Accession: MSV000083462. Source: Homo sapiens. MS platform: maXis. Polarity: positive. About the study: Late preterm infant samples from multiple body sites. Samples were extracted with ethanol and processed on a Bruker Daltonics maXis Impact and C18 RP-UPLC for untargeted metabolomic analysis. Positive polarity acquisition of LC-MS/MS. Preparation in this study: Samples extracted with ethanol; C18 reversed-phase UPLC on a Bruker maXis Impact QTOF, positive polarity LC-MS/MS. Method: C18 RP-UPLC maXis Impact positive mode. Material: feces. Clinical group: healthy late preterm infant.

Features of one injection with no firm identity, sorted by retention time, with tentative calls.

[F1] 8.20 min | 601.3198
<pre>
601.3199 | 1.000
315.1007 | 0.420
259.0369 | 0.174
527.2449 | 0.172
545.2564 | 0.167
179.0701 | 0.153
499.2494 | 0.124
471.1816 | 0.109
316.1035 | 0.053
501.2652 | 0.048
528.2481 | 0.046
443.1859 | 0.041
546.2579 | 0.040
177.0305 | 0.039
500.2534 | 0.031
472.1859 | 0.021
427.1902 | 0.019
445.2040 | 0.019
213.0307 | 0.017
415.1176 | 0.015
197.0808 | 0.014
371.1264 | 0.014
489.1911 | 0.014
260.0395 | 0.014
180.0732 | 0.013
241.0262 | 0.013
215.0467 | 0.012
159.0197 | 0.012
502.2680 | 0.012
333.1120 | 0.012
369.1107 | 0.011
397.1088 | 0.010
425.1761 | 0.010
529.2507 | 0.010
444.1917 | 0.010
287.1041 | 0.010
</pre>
Best ion formula, uncertain: C28H51NaO10P+. A better scan would help confirm this.
Peak assignments: 601.3199 = C28H51NaO10P+ precursor; 545.2564 = C24H43NaO10P+ (loss of C4H8); 527.2449 = C24H41NaO9P+ (loss of C4H10O); 471.1816 = C20H33NaO9P+ (loss of C8H18O)

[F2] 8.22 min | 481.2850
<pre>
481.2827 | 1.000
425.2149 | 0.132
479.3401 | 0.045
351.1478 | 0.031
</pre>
Best ion formula, uncertain: C32H37N2O2+. A better scan would help confirm this.

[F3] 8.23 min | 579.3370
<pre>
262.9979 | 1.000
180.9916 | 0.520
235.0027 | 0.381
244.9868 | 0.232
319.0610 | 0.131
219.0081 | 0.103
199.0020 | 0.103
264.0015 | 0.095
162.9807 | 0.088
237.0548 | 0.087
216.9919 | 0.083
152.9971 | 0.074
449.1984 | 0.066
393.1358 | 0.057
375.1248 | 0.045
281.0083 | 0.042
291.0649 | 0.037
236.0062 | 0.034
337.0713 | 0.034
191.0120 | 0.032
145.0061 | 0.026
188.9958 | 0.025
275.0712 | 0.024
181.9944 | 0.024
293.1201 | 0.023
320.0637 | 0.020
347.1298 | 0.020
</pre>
Best ion formula, uncertain: C28H52O10P+. A better scan would help confirm this.

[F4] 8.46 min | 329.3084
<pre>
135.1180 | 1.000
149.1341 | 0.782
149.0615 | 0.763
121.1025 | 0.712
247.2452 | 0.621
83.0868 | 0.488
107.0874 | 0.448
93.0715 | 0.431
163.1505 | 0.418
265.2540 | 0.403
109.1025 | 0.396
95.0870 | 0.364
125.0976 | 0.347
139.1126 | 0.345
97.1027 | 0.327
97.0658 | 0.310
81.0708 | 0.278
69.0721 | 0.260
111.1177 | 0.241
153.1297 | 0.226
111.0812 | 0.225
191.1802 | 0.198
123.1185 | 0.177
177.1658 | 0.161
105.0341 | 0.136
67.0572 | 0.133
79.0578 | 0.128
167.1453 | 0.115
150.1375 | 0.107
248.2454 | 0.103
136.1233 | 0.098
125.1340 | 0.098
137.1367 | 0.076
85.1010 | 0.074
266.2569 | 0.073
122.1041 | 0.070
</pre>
[M+H]+ of C20H40O3; a weak lead is ethyl 9-hydroxyoctadecanoate, CCCCCCCCCC(O)CCCCCCCC(=O)OCC or something close to it.
Peak assignments: 265.2540 = C18H33O+ (loss of C2H8O2); 247.2452 = C18H31+ (loss of C2H10O3); 177.1658 = C13H21+ (loss of C7H20O3); 167.1453 = C11H19O+ (loss of C9H22O2); 163.1505 = C12H19+ (loss of C8H22O3); 153.1297 = C10H17O+ (loss of C10H24O2); 149.1341 = C11H17+ (loss of C9H24O3); 139.1126 = C9H15O+ (loss of C11H26O2); 135.1180 = C10H15+ (loss of C10H26O3); 125.1340 = C9H17+; 125.0976 = C8H13O+; 123.1185 = C9H15+; 121.1025 = C9H13+; 111.1177 = C8H15+; 111.0812 = C7H11O+; 109.1025 = C8H13+; 107.0874 = C8H11+; 97.1027 = C7H13+; 97.0658 = C6H9O+; 95.0870 = C7H11+; 93.0715 = C7H9+; 85.1010 = C6H13+; 83.0868 = C6H11+; 81.0708 = C6H9+
Possible structures for C20H40O3 [M+H]+ (probability): ethyl 18-hydroxyoctadecanoate, CCOC(=O)CCCCCCCCCCCCCCCCCO 7%; ethyl 12-hydroxyoctadecanoate, CCCCCCC(O)CCCCCCCCCCC(=O)OCC 5%; ethyl 10-hydroxyoctadecanoate, CCCCCCCCC(O)CCCCCCCCC(=O)OCC 3%; ethyl 9-hydroxyoctadecanoate, CCCCCCCCCC(O)CCCCCCCC(=O)OCC 3%; not listed 82%

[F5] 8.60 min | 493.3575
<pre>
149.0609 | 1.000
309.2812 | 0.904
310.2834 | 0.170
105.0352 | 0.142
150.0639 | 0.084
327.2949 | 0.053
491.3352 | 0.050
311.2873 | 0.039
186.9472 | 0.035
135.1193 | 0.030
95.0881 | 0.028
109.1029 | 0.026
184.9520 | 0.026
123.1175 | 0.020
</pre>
Ion C29H49O6+, likely [M+H]+ of C29H48O6; structure open. A better scan would help confirm this.
Peak assignments: 309.2812 = C20H37O2+ (loss of C9H12O4); 149.0609 = C9H9O2+; 105.0352 = C7H5O+
Possible structures for C29H48O6 [M+H]+ (probability): CCCCCCC(O)CCCCCCCCCCC(=O)OCCOCCOC(=O)c1ccccc1 (in silico) 18%; not listed 82%

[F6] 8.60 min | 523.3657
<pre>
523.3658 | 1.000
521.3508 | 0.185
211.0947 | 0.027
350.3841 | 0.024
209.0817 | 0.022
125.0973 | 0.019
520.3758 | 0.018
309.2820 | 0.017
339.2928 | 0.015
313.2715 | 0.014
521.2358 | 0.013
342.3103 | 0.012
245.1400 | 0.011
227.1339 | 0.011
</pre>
Best ion formula, uncertain: C28H52NaO7+. A better scan would help confirm this.

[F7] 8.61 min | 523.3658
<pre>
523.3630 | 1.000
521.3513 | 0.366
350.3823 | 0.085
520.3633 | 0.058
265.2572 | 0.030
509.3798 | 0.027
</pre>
Best ion formula, uncertain: C28H52NaO7+. A better scan would help confirm this.

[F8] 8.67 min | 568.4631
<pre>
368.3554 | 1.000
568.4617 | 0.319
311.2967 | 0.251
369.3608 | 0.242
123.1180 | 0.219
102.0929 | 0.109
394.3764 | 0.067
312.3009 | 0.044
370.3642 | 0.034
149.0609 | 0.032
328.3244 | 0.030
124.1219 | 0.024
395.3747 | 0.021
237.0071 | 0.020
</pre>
Ion C33H62NO6+, likely [M+H]+ of C33H61NO6; structure open.
Peak assignments: 568.4617 = C33H62NO6+ precursor; 368.3554 = C23H46NO2+; 311.2967 = C20H39O2+; 123.1180 = C9H15+; 102.0929 = C5H12NO+
Possible structures for C33H61NO6 [M+H]+ (probability): CCCCCCCCCCCCCCCCCC(=O)OCCN1C(C)(C)CC(OC(=O)CCC(=O)O)CC1(C)C (in silico) 22%; not listed 78%
